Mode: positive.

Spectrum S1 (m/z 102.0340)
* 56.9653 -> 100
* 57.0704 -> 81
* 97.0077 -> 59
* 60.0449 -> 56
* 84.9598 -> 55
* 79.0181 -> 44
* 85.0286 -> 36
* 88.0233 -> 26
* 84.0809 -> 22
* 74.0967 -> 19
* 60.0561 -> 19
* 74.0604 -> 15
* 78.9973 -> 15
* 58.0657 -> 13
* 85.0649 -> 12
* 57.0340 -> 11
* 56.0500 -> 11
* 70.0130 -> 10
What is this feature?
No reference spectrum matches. No formula scored well. Elutes at 0.7 min.

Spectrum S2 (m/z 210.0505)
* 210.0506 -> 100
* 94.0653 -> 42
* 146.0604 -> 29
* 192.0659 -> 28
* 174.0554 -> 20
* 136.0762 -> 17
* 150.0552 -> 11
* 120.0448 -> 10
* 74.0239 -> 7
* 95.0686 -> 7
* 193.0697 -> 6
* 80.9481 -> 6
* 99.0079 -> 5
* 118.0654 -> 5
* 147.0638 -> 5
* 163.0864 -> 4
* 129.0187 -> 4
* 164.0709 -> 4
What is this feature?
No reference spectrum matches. No formula scored well. Fragments with one fitting formula: 129.0187 C5H5O4+, 99.0079 C4H3O3+, 74.0239 C2H4NO2+. Elutes at 0.5 min.

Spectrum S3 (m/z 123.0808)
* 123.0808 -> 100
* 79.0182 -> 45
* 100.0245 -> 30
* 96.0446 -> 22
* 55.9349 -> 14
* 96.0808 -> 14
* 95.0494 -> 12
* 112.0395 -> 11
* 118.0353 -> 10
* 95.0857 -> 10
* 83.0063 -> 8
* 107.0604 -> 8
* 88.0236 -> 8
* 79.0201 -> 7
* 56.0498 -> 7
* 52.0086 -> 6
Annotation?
Likely formula C8H10O ([M+H]+, ion C8H11O+). Elutes at 0.5 min.

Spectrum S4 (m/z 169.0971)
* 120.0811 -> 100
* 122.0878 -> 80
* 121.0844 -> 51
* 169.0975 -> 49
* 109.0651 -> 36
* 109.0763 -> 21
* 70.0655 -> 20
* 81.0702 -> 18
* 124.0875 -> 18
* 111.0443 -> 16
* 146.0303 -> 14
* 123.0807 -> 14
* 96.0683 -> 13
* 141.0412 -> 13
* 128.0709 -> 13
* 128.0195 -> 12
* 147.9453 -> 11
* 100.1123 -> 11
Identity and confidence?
Best ion formula, uncertain: C8H13N2O2+. Elutes at 0.5 min.

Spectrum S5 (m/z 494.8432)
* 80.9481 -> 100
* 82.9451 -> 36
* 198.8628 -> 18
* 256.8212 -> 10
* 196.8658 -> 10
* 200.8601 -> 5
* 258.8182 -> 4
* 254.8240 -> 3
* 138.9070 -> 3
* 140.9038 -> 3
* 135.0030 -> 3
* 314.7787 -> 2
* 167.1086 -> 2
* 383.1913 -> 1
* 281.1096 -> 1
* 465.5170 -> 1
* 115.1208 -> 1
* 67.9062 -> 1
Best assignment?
Reads as inorganic or metal-containing ion. (p = 0.80). Elutes at 0.3 min.

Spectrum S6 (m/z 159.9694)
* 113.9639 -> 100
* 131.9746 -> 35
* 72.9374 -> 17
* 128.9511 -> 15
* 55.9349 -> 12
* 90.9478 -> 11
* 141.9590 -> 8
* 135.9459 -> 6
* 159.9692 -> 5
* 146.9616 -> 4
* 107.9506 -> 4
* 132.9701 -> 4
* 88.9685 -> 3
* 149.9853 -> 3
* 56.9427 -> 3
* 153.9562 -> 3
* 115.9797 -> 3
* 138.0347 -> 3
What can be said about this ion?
Reads as inorganic or metal-containing ion. (p = 0.80). Elutes at 0.7 min.

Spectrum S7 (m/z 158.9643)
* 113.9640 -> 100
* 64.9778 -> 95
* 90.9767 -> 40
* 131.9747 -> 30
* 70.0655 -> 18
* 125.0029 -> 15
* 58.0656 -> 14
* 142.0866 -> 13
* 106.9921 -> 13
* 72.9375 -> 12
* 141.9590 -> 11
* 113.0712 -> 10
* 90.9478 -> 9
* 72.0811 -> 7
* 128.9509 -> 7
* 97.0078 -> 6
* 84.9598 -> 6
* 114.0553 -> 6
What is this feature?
Reads as inorganic or metal-containing ion. This scan alone may not settle the call. (p = 0.78). Elutes at 0.3 min.

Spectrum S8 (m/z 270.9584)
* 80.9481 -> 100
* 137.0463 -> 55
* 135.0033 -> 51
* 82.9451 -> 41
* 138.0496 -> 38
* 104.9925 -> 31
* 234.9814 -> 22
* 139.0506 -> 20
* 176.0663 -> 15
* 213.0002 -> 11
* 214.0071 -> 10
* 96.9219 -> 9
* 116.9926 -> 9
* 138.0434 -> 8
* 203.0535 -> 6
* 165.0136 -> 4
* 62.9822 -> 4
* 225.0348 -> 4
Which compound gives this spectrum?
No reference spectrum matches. No formula scored well. Mass differences fit HCl to 234.9814. Elutes at 0.3 min.

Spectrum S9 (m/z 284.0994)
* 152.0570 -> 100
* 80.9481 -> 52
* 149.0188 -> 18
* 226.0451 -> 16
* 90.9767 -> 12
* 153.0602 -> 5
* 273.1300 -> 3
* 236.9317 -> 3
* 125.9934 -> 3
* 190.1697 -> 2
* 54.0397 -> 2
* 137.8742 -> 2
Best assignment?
[M+H]+ of C10H13N5O5; a weak lead is Guanosine, Nc1nc2c(ncn2C2OC(CO)C(O)C2O)c(=O)[nH]1 or something close to it. This ion alone may not settle the call. (p = 0.54). Elutes at 0.4 min.
Annotated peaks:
m/z 149.0188 C3H5N2O5+ (loss of C7H9N3)
m/z 152.0570 C5H6N5O+ (loss of C5H8O4)

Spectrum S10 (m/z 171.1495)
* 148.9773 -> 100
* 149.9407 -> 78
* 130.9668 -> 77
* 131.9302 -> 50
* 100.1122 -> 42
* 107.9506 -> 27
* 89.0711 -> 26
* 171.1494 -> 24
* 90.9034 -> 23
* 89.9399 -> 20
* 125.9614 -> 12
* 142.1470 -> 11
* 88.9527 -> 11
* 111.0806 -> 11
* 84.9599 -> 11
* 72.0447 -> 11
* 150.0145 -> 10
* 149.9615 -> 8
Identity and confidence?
Likely formula C9H18N2O ([M+H]+, ion C9H19N2O+). Some main peaks are unassigned, so the spectrum may be mixed. Elutes at 0.8 min.

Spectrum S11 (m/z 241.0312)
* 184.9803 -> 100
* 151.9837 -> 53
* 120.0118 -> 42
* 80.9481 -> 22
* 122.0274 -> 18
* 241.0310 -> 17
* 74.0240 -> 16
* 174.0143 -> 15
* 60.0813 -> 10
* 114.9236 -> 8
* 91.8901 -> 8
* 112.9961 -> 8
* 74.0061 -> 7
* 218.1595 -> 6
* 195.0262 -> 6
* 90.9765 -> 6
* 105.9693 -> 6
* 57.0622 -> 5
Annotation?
C6H12N2O4S2, seen as [M+H]+; assigned to Cystine, NC(CSSCC(N)C(=O)O)C(=O)O. Elutes at 0.3 min.

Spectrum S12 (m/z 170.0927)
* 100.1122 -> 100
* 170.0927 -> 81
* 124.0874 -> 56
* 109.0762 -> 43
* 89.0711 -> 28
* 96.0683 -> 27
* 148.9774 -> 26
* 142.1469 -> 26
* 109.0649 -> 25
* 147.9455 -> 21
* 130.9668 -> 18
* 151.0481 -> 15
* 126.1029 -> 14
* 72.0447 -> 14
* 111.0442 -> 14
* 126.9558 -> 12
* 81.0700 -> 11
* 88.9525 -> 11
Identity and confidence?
Likely formula C7H11N3O2 ([M+H]+, ion C7H12N3O2+). Elutes at 0.4 min.

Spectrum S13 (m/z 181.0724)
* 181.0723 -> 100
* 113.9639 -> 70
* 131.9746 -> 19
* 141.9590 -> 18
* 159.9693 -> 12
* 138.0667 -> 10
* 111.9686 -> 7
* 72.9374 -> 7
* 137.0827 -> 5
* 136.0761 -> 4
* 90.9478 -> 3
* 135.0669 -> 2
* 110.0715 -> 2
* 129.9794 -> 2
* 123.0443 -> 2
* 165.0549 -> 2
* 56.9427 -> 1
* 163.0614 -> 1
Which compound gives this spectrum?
Composition C7H9N4O2+; not identified further. Some main peaks are unassigned, so the spectrum may be mixed. Elutes at 0.6 min.

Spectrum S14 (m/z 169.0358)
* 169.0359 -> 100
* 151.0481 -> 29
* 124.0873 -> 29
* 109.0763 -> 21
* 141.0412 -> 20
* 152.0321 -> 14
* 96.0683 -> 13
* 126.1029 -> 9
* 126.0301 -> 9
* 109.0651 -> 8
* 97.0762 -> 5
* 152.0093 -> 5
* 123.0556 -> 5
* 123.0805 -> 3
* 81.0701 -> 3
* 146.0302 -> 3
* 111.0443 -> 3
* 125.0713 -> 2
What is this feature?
Composition C5H5N4O3+; not identified further. Elutes at 0.3 min.

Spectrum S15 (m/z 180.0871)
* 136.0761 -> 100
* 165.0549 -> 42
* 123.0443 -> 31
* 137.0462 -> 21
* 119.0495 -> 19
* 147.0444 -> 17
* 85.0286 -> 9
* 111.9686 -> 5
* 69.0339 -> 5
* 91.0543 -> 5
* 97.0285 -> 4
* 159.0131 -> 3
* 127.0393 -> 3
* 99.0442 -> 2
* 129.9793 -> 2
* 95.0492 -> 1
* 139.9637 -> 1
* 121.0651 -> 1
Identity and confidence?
Best ion formula, uncertain: C6H14NO5+. This scan alone may not settle the call. Some main peaks are unassigned, so the spectrum may be mixed. Elutes at 0.3 min.
